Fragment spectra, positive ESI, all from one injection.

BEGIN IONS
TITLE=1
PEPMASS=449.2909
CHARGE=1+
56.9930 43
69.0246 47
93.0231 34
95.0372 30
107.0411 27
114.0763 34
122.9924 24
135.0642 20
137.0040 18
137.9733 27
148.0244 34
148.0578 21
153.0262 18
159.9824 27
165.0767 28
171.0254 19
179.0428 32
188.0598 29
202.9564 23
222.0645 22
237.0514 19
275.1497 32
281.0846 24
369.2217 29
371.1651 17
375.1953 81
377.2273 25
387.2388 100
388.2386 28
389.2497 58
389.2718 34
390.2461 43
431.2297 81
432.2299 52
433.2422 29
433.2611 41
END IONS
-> Neutral losses: C2H4O2 to 389.2718. It comes off at 2.5 min.

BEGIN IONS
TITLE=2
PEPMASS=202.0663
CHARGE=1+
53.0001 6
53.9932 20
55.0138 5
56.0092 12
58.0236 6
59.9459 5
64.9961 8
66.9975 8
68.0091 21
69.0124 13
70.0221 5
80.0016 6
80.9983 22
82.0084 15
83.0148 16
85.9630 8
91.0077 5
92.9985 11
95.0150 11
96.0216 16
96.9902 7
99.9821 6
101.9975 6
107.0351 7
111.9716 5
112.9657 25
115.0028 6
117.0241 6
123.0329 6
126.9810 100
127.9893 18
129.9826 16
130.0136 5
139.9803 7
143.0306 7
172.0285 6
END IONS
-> Neutral losses: C6H10O4 to 56.0092. It comes off at 2.0 min.

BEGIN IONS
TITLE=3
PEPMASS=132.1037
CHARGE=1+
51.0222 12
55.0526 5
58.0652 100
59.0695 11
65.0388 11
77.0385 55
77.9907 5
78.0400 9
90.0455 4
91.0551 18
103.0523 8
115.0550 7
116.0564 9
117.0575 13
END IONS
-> Fragments with one fitting formula: 58.0652 C3H8N+. It comes off at 1.6 min.

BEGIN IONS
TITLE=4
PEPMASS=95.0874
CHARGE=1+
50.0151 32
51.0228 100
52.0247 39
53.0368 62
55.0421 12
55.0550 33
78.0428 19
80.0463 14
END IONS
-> Fragments with one fitting formula: 55.0550 C4H7+, 51.0228 C4H3+. It comes off at 1.5 min.

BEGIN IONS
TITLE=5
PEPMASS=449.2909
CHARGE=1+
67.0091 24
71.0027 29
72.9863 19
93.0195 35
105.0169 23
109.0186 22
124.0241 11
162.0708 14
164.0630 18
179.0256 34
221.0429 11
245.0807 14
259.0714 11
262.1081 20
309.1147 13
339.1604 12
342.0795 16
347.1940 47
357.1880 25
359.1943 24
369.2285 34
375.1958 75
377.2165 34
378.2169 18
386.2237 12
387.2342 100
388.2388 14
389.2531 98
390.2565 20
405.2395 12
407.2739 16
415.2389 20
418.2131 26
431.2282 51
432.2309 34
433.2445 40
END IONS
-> Fragments with one fitting formula: 105.0169 C3H5O4+. It comes off at 2.5 min.

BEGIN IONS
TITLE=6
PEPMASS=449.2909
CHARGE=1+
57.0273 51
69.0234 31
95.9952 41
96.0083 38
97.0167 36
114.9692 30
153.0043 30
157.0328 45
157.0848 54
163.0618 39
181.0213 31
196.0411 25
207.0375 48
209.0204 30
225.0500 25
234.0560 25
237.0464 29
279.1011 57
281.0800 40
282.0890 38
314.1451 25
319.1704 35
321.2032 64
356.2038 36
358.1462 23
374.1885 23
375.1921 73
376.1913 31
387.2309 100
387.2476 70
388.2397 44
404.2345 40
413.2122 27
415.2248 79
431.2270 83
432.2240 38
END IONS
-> Neutral losses: C2H7N to 404.2345. Fragments with one fitting formula: 96.0083 C4H2NO2+. It comes off at 2.8 min.

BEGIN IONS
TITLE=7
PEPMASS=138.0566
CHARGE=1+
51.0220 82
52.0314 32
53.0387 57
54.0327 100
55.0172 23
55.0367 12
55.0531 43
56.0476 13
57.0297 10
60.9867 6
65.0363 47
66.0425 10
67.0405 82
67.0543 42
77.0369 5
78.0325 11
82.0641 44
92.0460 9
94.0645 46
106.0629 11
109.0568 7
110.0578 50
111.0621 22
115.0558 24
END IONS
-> Ranked ion formulas (unconfirmed): C4H12NO2S+ (45% of fragment height). Fragments with one fitting formula: 67.0543 C5H7+, 53.0387 C4H5+. It comes off at 1.4 min.

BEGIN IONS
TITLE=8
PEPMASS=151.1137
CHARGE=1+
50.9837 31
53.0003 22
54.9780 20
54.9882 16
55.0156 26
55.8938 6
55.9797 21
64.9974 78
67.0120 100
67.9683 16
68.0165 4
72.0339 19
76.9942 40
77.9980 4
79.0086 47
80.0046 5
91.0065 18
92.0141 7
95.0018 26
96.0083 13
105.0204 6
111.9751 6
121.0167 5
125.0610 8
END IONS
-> Not annotated. It comes off at 1.5 min.

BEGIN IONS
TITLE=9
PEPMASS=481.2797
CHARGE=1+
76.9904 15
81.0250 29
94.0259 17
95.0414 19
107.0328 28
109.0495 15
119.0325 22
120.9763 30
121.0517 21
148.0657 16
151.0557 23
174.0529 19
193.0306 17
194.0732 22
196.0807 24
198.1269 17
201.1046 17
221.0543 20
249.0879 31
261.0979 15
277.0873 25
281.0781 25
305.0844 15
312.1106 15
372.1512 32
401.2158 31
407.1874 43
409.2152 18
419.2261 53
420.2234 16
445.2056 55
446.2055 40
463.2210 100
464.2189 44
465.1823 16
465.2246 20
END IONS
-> Fragments with one fitting formula: 107.0328 C3H7O4+. It comes off at 1.9 min.

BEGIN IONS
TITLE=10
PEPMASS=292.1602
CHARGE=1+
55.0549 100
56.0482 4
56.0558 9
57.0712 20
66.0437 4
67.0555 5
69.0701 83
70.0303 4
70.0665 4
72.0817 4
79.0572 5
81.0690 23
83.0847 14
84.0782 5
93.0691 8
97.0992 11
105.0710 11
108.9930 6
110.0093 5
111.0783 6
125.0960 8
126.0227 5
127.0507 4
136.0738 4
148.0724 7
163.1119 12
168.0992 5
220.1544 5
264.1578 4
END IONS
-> Fragments with one fitting formula: 83.0847 C6H11+, 69.0701 C5H9+, 67.0555 C5H7+, 57.0712 C4H9+, 55.0549 C4H7+. It comes off at 1.4 min.

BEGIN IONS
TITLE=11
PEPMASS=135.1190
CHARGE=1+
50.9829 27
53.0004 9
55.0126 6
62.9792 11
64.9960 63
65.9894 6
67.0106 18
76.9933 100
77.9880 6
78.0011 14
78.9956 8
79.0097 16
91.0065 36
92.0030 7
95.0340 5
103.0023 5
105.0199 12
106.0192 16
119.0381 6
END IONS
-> No confident match or formula. It comes off at 2.0 min.

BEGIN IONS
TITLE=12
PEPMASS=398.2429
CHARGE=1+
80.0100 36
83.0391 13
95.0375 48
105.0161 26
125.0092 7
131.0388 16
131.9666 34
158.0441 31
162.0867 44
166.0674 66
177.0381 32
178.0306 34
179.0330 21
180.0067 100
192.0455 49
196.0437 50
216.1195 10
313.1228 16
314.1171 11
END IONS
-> Tentative composition C21H33N3NaO3+. This ion alone may not settle the call. It comes off at 2.7 min.

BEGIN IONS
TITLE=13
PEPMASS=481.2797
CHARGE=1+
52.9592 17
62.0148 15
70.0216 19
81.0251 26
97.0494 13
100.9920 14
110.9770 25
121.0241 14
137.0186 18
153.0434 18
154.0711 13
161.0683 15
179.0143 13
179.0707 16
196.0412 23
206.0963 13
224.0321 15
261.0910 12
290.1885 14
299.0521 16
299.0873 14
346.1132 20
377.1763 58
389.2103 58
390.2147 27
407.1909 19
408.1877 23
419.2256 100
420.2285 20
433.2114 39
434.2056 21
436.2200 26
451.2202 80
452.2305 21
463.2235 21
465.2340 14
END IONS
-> Neutral losses: C2H7N to 436.2200. Fragments with one fitting formula: 97.0494 C3H5N4+. It comes off at 1.7 min.

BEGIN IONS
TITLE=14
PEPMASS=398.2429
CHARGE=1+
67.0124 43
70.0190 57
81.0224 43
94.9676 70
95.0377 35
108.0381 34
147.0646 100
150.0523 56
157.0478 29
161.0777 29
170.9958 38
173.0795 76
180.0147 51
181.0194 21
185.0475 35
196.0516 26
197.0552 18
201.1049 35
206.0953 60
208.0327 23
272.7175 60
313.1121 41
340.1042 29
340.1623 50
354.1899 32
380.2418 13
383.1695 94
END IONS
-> Tentative composition C21H33N3NaO3+. This ion alone may not settle the call. It comes off at 2.7 min.

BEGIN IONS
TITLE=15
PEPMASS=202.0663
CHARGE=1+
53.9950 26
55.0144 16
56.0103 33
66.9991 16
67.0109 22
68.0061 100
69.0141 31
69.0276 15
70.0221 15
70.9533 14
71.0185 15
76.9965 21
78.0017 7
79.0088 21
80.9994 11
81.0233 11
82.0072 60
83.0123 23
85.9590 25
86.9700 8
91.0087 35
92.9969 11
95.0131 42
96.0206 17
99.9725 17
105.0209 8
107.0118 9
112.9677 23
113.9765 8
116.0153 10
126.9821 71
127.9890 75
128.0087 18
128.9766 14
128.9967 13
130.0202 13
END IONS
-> Neutral losses: C6H10O4 to 56.0103. Fragments with one fitting formula: 95.0131 C5H3O2+. It comes off at 1.9 min.

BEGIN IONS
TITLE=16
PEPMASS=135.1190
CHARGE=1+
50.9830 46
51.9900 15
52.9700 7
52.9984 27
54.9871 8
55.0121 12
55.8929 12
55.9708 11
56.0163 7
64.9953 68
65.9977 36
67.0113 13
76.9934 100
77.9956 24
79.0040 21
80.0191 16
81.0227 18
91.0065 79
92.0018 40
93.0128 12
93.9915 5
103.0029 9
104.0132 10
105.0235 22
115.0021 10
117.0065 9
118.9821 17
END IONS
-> Unassigned. It comes off at 2.0 min.

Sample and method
Species named by the depositors: Marine sponges, algae and tunicates
Preparation in this study: Ethanol extracts partitioned with n-BuOH, analysed by UPLC-QTOF-MS/MS (Agilent 6545); pure compounds run as authentic standards.
Study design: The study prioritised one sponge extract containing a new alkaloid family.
Run details: method: UPLC-QTOF MS/MS, Agilent 6545; material: marine sponge n-BuOH extract; extract: n-BuOH partition of EtOH extract
Study: Marine Specimens Lab
Accession: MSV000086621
